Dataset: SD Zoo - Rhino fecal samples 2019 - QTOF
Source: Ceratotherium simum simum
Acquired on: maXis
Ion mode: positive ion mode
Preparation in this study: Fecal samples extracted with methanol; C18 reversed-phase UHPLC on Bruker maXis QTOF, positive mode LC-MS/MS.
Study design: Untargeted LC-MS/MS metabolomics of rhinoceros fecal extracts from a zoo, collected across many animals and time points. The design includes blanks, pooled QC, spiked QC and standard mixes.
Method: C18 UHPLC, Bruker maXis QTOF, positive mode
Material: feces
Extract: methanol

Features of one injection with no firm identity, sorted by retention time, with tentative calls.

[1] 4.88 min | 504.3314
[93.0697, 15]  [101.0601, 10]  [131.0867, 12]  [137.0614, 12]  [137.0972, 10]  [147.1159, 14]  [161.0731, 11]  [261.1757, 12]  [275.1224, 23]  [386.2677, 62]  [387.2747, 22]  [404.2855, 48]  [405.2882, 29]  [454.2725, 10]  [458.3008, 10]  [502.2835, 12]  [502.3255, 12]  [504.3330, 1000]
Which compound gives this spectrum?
Low-mass fragments fit 101.0601 C5H9O2+, 93.0697 C7H9+. No formula scored well. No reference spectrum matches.

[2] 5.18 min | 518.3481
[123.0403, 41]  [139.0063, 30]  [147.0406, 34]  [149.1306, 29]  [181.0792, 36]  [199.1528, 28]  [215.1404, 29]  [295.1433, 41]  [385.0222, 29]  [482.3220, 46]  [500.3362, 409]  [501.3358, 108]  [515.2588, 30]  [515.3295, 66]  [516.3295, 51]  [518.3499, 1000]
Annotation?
Tentative composition C30H48NO6+.
Peaks: 518.3499 C30H48NO6+ (precursor); 500.3362 C30H46NO5+ (loss of H2O)

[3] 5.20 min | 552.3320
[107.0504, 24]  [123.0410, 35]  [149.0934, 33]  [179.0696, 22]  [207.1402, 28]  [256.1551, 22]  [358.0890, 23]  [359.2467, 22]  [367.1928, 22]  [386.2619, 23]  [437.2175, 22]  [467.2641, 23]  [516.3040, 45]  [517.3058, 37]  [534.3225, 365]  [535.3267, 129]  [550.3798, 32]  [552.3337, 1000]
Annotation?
Tentative composition C33H46NO6+.
Peaks: 552.3337 C33H46NO6+ (precursor); 534.3225 C33H44NO5+ (loss of H2O); 256.1551 C13H22NO4+; 179.0696 C10H11O3+

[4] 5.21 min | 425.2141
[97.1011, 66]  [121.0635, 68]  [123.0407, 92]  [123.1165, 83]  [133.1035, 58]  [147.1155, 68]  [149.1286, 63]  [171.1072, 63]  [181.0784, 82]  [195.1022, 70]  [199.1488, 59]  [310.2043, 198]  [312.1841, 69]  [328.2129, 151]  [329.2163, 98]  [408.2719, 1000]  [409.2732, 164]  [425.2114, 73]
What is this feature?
Tentative composition C20H34NaO8+. This spectrum alone may not be enough to confirm it. Much of the strong signal is not assigned to this ion.

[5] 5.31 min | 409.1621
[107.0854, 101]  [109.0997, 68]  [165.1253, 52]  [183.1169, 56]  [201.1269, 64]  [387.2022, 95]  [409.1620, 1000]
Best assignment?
Tentative composition C22H26NaO6+.
Peaks: 409.1620 C22H26NaO6+ (precursor); 201.1269 C14H17O+; 183.1169 C14H15+; 165.1253 C9H18NaO+; 107.0854 C8H11+

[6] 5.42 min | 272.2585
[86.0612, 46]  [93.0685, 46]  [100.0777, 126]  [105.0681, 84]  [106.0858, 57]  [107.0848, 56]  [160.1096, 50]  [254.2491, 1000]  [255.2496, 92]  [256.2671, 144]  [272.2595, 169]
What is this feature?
Likely formula C16H33NO2 ([M+H]+, ion C16H34NO2+). This scan alone may not settle the call.
Peaks: 272.2595 C16H34NO2+ (precursor); 254.2491 C16H32NO+ (loss of H2O); 107.0848 C8H11+; 106.0858 C4H12NO2+

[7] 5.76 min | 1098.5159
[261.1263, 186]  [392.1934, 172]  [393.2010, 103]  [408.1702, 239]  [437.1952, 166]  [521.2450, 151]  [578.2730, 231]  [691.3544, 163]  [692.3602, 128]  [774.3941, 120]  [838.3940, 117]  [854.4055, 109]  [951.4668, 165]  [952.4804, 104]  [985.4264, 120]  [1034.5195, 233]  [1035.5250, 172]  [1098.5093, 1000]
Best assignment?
Likely formula C56H75N9O10S2 ([M+H]+, ion C56H76N9O10S2+).
Possible structures for C56H75N9O10S2 [M+H]+ (probability): CCC(C)C1NC(=O)C(Cc2c[nH]c3ccccc23)NC(=O)C(Cc2ccccc2)NC(=O)C(Cc2ccccc2)NC(=O)C2CCCN2C(=O)C(CC[S+](C)[O-])NC(=O)C(CC(C)C)NC(=O)C(CC[S+](C)[O-])NC1=O 31%; Cyclolinopeptide G, CCC(C)C1NC(=O)C(Cc2c[nH]c3ccccc23)NC(=O)C(Cc2ccccc2)NC(=O)C(Cc2ccccc2)NC(=O)C2CCCN2C(=O)C(CC[S+](C)[O-])NC(=O)C(C(C)CC)NC(=O)C(CC[S+](C)[O-])NC1=O 11%; other 58%
Peaks: 1098.5093 C56H76N9O10S2+ (precursor); 1035.5250 C55H73N9O9S+•; 985.4264 C54H63N7O7S2+•

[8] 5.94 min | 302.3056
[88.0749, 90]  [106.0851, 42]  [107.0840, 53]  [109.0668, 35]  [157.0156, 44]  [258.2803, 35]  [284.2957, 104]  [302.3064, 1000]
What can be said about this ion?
Likely formula C18H39NO2 ([M+H]+, ion C18H40NO2+). This scan alone may not settle the call.
Possible structures (probability): 2,2'-(Tetradecylimino)diethanol, CCCCCCCCCCCCCCN(CCO)CCO as [M+H]+ 18%; stearic acid, CCCCCCCCCCCCCCCCCC(=O)O as [M+NH4]+ 3%; other 79%
Peaks: 302.3064 C18H40NO2+ (precursor); 284.2957 C18H38NO+ (loss of H2O); 258.2803 C16H36NO+ (loss of C2H4O); 88.0749 C4H10NO+
